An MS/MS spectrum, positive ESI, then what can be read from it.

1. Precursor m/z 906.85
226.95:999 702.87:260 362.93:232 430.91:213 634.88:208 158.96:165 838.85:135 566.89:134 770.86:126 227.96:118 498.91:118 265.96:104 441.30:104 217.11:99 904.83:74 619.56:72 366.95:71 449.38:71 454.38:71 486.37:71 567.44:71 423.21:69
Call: Ion formula probably C57H112NO6+. Retention 20.0 min.

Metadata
Source: Peltigera hymenina (lichen)
Mass spectrometer: maXis
This injection: method: UHPLC C18, Maxis Q-TOF, positive ESI; material: lichen surface scrape; extract: 50:50 acetonitrile/water
Study: Peltigera sp Lichen Average Surface Scrape
Accession: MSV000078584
